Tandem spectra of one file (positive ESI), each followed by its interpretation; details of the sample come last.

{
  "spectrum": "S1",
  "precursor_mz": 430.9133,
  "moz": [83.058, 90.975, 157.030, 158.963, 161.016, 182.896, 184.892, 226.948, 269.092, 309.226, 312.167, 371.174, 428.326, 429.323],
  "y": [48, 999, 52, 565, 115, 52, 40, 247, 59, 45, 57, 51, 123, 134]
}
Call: Reads as salt cluster ion (C6H6O12Na7+). Estimated probability 0.84. Eluted at 6.9 min.

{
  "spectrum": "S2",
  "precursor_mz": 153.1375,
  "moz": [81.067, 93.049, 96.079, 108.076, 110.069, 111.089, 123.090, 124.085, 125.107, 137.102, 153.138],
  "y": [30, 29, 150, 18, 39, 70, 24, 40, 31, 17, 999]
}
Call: Neutral losses: C2H4 to 125.107. By mass alone: 125.107 C7H13N2+. Formula: undetermined. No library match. Eluted at 6.9 min.

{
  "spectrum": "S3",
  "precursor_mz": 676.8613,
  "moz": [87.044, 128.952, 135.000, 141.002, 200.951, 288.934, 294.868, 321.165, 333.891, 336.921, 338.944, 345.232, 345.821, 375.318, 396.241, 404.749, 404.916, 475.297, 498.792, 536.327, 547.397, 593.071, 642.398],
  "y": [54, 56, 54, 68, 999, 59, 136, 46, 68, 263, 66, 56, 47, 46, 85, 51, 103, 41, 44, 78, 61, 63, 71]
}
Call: Reads as inorganic or metal-containing ion. A better scan would help confirm this. Estimated probability 0.75. Eluted at 6.8 min.

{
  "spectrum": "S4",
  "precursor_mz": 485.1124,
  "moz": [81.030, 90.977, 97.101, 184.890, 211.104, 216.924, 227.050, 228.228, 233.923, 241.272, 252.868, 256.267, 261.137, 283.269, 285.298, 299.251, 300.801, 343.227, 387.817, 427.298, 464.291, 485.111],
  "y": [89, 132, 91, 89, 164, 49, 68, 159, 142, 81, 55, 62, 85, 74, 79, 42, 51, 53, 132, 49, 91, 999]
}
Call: Tentative composition C23H21F3N2NaO3S+. Another ion of the same compound would help confirm this. Eluted at 6.8 min.

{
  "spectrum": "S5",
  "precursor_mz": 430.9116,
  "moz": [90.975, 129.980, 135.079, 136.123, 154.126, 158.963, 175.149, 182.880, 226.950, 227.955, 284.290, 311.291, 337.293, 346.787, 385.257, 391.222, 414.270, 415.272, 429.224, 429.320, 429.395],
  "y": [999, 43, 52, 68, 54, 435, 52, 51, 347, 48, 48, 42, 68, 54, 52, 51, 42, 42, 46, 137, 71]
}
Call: Reads as inorganic or metal-containing ion. Estimated probability 0.80. Eluted at 6.8 min.

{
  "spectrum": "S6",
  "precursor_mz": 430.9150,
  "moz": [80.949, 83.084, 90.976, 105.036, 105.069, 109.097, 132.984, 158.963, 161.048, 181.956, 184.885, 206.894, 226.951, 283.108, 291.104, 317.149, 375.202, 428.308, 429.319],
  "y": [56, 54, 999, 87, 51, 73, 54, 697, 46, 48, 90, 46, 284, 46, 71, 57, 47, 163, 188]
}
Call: Reads as salt cluster ion (C6H6O12Na7+). Estimated probability 0.84. Eluted at 6.9 min.

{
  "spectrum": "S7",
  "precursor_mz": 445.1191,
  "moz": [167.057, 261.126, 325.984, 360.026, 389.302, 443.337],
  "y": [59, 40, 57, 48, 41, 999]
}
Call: Tentative composition C23H20F3N2O2S+. Another ion of the same compound would help confirm this. Some main peaks are unassigned, so the spectrum may be mixed. Eluted at 6.8 min.

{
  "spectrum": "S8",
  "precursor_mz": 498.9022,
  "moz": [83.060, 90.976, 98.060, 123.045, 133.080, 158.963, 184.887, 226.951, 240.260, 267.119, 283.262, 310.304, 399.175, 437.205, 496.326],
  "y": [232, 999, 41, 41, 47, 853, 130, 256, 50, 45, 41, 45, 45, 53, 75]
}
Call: Reads as salt cluster ion (C7H3O10F6Na6+). Estimated probability 0.96. Eluted at 7.0 min.

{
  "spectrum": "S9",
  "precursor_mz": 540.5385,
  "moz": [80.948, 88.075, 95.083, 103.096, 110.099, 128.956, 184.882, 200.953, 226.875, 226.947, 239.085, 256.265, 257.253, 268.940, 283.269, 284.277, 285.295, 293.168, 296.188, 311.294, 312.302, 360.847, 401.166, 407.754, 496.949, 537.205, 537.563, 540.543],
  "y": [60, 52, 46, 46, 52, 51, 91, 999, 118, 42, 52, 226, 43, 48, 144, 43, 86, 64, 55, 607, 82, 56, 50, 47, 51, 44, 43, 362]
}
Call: Tentative composition C34H70NO3+. A better scan would help confirm this. Eluted at 6.9 min.

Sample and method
Mass spectrometer: maXis
Study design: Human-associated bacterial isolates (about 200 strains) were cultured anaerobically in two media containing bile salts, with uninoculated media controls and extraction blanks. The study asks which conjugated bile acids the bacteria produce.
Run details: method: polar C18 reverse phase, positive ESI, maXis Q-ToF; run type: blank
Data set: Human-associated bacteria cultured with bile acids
